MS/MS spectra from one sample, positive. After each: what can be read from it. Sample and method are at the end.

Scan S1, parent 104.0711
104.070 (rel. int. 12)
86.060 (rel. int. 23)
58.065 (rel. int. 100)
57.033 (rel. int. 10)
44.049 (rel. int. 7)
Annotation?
[M+H]+ of C4H9NO2; a weak lead is 3-aminoisobutanoic acid, CC(CN)C(=O)O or something close to it. RT = 921 s.
Assigned peaks: 44.049 C2H6N+ (loss of C2H4O2); 57.033 C3H5O+ (loss of CH5NO); 58.065 C3H8N+ (loss of CH2O2); 86.060 C4H8NO+ (loss of H2O); 104.070 C4H10NO2+ precursor
Chance of each structure for C4H9NO2 [M+H]+: 0.35 3-aminoisobutanoic acid, CC(CN)C(=O)O; 0.65 not listed

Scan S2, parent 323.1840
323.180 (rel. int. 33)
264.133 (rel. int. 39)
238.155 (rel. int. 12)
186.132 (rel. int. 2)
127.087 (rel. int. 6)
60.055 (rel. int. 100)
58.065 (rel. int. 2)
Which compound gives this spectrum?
Low-mass fragments fit 127.087 C6H11N2O+. Formula candidates: C14H23N6O3+ (score 0.10, explains 74%). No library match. RT = 923 s

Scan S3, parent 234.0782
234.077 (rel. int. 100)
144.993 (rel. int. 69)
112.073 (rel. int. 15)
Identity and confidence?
C7H17NNaO4S+; most likely C7H17NO4S as [M+Na]+. No structure assigned. Likely class: Organic sulfonic acids and derivatives. RT = 926 s.
Assigned peaks: 112.073 C4H11NNaO+ (loss of C3H6O3S); 144.993 C3H6NaO3S+ (loss of C4H11NO); 234.077 C7H17NNaO4S+ precursor
Chance of each structure for C7H17NO4S [M+Na]+: 0.54 C[N+](C)(CCO)CCCS(=O)(=O)[O-]; 0.46 not listed

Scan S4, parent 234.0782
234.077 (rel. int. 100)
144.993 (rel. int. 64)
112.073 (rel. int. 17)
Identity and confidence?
C7H17NNaO4S+; most likely C7H17NO4S as [M+Na]+. No structure assigned. Likely class: Organic sulfonic acids and derivatives. RT = 929 s.
Assigned peaks: 112.073 C4H11NNaO+ (loss of C3H6O3S); 144.993 C3H6NaO3S+ (loss of C4H11NO); 234.077 C7H17NNaO4S+ precursor
Chance of each structure for C7H17NO4S [M+Na]+: 0.54 C[N+](C)(CCO)CCCS(=O)(=O)[O-]; 0.46 not listed

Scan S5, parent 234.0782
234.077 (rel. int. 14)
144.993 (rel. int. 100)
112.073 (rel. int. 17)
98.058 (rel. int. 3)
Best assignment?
C7H17NNaO4S+; most likely C7H17NO4S as [M+Na]+. No structure assigned. Likely class: Organic sulfonic acids and derivatives. RT = 930 s.
Assigned peaks: 112.073 C4H11NNaO+ (loss of C3H6O3S); 144.993 C3H6NaO3S+ (loss of C4H11NO); 234.077 C7H17NNaO4S+ precursor
Chance of each structure for C7H17NO4S [M+Na]+: 0.50 C[N+](C)(CCO)CCCS(=O)(=O)[O-]; 0.50 not listed

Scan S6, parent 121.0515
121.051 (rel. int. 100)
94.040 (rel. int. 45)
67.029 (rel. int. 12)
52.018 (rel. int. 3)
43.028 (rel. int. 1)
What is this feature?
Likely Purine, c1ncc2nc[nH]c2n1 (C5H4N4, [M+H]+). RT = 935 s.
Assigned peaks: 52.018 C3H2N+ (loss of C2H3N3); 67.029 C3H3N2+ (loss of C2H2N2); 94.040 C4H4N3+ (loss of HCN); 121.051 C5H5N4+ precursor
Chance of each structure for C5H4N4 [M+H]+: 0.86 Purine, c1ncc2nc[nH]c2n1; 0.14 not listed

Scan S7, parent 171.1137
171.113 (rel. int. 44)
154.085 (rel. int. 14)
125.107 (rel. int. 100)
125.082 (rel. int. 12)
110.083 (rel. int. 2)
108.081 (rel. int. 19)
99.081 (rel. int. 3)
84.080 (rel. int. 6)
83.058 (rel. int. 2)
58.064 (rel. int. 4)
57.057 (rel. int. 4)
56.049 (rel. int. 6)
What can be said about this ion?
C8H15N2O2+; most likely C8H14N2O2 as [M+H]+. No structure assigned. Likely class: Carboxylic acids and derivatives. RT = 942 s.
Assigned peaks: 56.049 C3H6N+ (loss of C5H9NO2); 84.080 C5H10N+ (loss of C3H5NO2); 108.081 C7H10N+ (loss of CH5NO2); 125.107 C7H13N2+ (loss of CH2O2); 154.085 C8H12NO2+ (loss of NH3); 171.113 C8H15N2O2+ precursor

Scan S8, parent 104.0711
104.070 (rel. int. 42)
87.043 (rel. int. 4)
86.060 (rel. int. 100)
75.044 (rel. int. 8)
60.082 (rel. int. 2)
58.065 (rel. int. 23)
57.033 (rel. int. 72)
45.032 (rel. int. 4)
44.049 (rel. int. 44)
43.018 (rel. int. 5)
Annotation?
[M+H]+ of C4H9NO2; a weak lead is 3-aminoisobutanoic acid, CC(CN)C(=O)O or something close to it. RT = 950 s.
Assigned peaks: 43.018 C2H3O+ (loss of C2H7NO); 44.049 C2H6N+ (loss of C2H4O2); 57.033 C3H5O+ (loss of CH5NO); 58.065 C3H8N+ (loss of CH2O2); 75.044 C3H7O2+ (loss of CH3N); 86.060 C4H8NO+ (loss of H2O); 87.043 C4H7O2+ (loss of NH3); 104.070 C4H10NO2+ precursor
Chance of each structure for C4H9NO2 [M+H]+: 0.38 3-aminoisobutanoic acid, CC(CN)C(=O)O; 0.62 not listed

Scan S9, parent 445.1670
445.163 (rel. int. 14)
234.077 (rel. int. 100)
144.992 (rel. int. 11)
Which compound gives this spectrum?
Ion formula probably C14H34N2NaO8S2+. Another ion of the same compound would help confirm this. RT = 955 s.
Assigned peaks: 234.077 C7H17NNaO4S+; 445.163 C14H34N2NaO8S2+ precursor

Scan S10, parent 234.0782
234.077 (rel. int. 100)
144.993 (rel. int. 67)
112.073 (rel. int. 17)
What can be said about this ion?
C7H17NNaO4S+; most likely C7H17NO4S as [M+Na]+. No structure assigned. Likely class: Organic sulfonic acids and derivatives. RT = 956 s.
Assigned peaks: 112.073 C4H11NNaO+ (loss of C3H6O3S); 144.993 C3H6NaO3S+ (loss of C4H11NO); 234.077 C7H17NNaO4S+ precursor
Chance of each structure for C7H17NO4S [M+Na]+: 0.54 C[N+](C)(CCO)CCCS(=O)(=O)[O-]; 0.46 not listed

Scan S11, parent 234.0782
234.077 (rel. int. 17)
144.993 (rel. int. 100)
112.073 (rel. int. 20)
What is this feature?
C7H17NNaO4S+; most likely C7H17NO4S as [M+Na]+. No structure assigned. Likely class: Organic sulfonic acids and derivatives. RT = 957 s.
Assigned peaks: 112.073 C4H11NNaO+ (loss of C3H6O3S); 144.993 C3H6NaO3S+ (loss of C4H11NO); 234.077 C7H17NNaO4S+ precursor
Chance of each structure for C7H17NO4S [M+Na]+: 0.51 C[N+](C)(CCO)CCCS(=O)(=O)[O-]; 0.49 not listed

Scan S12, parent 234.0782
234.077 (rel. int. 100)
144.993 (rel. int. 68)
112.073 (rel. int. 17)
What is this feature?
C7H17NNaO4S+; most likely C7H17NO4S as [M+Na]+. No structure assigned. RT = 960 s.
Assigned peaks: 112.073 C4H11NNaO+ (loss of C3H6O3S); 144.993 C3H6NaO3S+ (loss of C4H11NO); 234.077 C7H17NNaO4S+ precursor
Chance of each structure for C7H17NO4S [M+Na]+: 0.54 C[N+](C)(CCO)CCCS(=O)(=O)[O-]; 0.46 not listed

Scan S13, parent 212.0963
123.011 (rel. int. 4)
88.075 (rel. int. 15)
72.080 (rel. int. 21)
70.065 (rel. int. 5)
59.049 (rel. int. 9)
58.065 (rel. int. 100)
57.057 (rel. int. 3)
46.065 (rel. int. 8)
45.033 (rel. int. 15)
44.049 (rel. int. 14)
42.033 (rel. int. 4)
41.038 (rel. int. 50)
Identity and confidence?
Likely C[N+](C)(CCO)CCCS(=O)(=O)[O-] (C7H18NO4S, [M]+). RT = 967 s.
Assigned peaks: 41.038 C3H5+ (loss of C4H13NO4S); 42.033 C2H4N+ (loss of C5H14O4S); 44.049 C2H6N+ (loss of C5H12O4S); 45.033 C2H5O+ (loss of C5H13NO3S); 46.065 C2H8N+ (loss of C5H10O4S); 58.065 C3H8N+ dimethyliminium; 59.049 C3H7O+ (loss of C4H11NO3S); 70.065 C4H8N+ (loss of C3H10O4S); 72.080 C4H10N+ (loss of C3H8O4S); 88.075 C4H10NO+ (loss of C3H8O3S)
Chance of each structure for C7H17NO4S [M]+: 0.81 C[N+](C)(CCO)CCCS(=O)(=O)[O-]; 0.19 not listed

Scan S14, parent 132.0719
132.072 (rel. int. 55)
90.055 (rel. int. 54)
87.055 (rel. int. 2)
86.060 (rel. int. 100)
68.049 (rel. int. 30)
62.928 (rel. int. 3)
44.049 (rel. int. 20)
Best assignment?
No formula scored well. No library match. RT = 983 s

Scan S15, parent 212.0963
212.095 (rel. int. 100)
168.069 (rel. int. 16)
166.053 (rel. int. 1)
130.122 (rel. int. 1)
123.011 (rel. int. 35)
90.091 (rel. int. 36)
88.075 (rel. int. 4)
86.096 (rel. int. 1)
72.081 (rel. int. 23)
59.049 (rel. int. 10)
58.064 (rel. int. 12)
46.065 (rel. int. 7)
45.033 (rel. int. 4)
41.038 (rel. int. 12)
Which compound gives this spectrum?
Ion formula C7H18NO4S+; adduct and structure open. Likely class: Organic sulfonic acids and derivatives. RT = 994 s.
Assigned peaks: 41.038 C3H5+ (loss of C4H13NO4S); 45.033 C2H5O+ (loss of C5H13NO3S); 46.065 C2H8N+ (loss of C5H10O4S); 58.064 C3H8N+ (loss of C4H10O4S); 59.049 C3H7O+ (loss of C4H11NO3S); 72.081 C4H10N+ (loss of C3H8O4S); 86.096 C5H12N+ (loss of C2H6O4S); 88.075 C4H10NO+ (loss of C3H8O3S); 90.091 C4H12NO+ (loss of C3H6O3S); 123.011 C3H7O3S+ (loss of C4H11NO); 168.069 C5H14NO3S+ (loss of C2H4O); 212.095 C7H18NO4S+ precursor
Chance of each structure for C7H17NO4S [M+H]+: 0.30 C[N+](C)(CCO)CCCS(=O)(=O)[O-]; 0.70 not listed

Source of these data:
Species: Mus musculus
Acquired on: Agilent 6545 series quadrupole
Sample: material: feces; strain: C57BL/6; treatment: naive, no treatment; time: day 0; mouse group: C
Title: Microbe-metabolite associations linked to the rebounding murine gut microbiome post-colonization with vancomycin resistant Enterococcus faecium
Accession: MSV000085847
